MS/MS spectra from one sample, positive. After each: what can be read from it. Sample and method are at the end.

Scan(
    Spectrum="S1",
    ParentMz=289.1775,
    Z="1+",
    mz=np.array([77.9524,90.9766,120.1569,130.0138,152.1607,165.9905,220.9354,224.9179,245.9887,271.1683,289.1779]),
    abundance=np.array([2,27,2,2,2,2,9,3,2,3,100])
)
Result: Tentative composition C14H21N6O+. This spectrum alone may not be enough to confirm it. tR 4.3 min.

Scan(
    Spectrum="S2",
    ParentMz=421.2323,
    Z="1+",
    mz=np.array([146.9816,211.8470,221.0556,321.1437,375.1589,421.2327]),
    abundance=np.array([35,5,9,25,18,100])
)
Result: Tentatively Tri(butoxyethyl)phosphate, CCCCOCCOP(=O)(OCCOCCCC)OCCOCCCC (C18H39O7P, [M+Na]+). Class: Organic phosphoric acids and derivatives. Estimated probability 0.63. tR 5.2 min.
Peaks:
- 421.2327: precursor
- 321.1437: C12H27NaO6P+
- 221.0556: C6H15NaO5P+
- 146.9816: C2H5NaO4P+
Chance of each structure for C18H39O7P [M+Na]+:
- Tri(butoxyethyl)phosphate, CCCCOCCOP(=O)(OCCOCCCC)OCCOCCCC: 68%
- none of these: 32%

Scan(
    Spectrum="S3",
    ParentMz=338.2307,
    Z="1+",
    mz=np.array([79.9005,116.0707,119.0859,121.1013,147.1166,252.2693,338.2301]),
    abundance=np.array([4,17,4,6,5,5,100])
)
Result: Small ions: 147.1166 C11H15+, 121.1013 C9H13+, 119.0859 C9H11+, 116.0707 C5H10NO2+. tR 5.0 min.

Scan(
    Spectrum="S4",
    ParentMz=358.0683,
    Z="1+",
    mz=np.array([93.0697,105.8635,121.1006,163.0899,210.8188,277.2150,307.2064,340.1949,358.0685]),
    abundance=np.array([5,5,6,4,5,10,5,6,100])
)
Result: Composition C19H13NNaO5+; not identified further. Another ion of the same compound would help confirm this. tR 4.0 min.

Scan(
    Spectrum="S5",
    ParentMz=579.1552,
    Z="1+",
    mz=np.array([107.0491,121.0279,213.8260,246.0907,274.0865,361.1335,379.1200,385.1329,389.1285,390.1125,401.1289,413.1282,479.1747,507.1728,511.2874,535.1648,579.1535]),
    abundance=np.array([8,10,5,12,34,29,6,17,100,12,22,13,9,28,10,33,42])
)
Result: Tentative composition C36H23N2O6+. Estimated probability 0.83. tR 4.5 min.
Peaks:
- 579.1535: precursor
- 535.1648: C35H23N2O4+ (loss of CO2)
- 479.1747: C33H23N2O2+ (loss of C3O4)
- 413.1282: C28H17N2O2+
- 401.1289: C27H17N2O2+
- 390.1125: C26H16NO3+
- 389.1285: C26H17N2O2+
- 385.1329: C27H17N2O+
- 361.1335: C25H17N2O+
- 274.0865: C18H12NO2+
- 246.0907: C17H12NO+
- 121.0279: C7H5O2+
- 107.0491: C7H7O+

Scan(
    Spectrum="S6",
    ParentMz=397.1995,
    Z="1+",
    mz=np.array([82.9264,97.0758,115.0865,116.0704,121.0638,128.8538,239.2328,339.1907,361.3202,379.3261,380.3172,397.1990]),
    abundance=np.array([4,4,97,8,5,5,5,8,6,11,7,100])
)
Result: Tentative composition C22H30NaO5+. Another ion of the same compound would help confirm this. tR 4.7 min.

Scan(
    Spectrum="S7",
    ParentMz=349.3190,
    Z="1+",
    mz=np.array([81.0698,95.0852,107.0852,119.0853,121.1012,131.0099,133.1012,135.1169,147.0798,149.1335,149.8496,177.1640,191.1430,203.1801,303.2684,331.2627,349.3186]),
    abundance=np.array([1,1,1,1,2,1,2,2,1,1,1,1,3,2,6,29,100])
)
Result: Composition C20H42N2NaO+; not identified further. Another ion of the same compound would help confirm this. tR 4.8 min.

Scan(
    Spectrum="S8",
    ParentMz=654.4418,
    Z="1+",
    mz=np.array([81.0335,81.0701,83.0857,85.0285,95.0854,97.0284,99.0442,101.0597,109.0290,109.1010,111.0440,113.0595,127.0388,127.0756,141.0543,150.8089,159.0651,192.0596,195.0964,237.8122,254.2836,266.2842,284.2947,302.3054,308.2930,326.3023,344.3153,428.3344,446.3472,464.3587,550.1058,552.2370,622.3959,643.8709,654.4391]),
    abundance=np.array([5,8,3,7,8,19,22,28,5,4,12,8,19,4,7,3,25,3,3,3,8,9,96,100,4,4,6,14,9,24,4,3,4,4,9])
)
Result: Tentative composition C32H64NO12+. Estimated probability 0.78. tR 4.3 min.
Peaks:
- 654.4391: precursor
- 464.3587: C24H50NO7+
- 446.3472: C24H48NO6+
- 344.3153: C20H42NO3+
- 302.3054: C18H40NO2+
- 284.2947: C18H38NO+
- 266.2842: C18H36N+
- 254.2836: C17H36N+
- 159.0651: C7H11O4+
- 141.0543: C7H9O3+
- 127.0388: C6H7O3+
- 113.0595: C6H9O2+
- 111.0440: C6H7O2+
- 109.1010: C8H13+
- 109.0290: C6H5O2+
- 101.0597: C5H9O2+
- 99.0442: C5H7O2+
- 97.0284: C5H5O2+
- 95.0854: C7H11+
- 85.0285: C4H5O2+
- 81.0701: C6H9+
- 81.0335: C5H5O+

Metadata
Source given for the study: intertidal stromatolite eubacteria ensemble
Acquired on: Q Exactive
Preparation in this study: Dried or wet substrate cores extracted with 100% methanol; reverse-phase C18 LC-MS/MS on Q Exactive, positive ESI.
Sample metadata: time: day 2; core depth: middle; setting: Middle of pool; extract: methanol (100%); method: C18 reverse phase, positive ESI, Q Exactive; material: stromatolite substrate core
Data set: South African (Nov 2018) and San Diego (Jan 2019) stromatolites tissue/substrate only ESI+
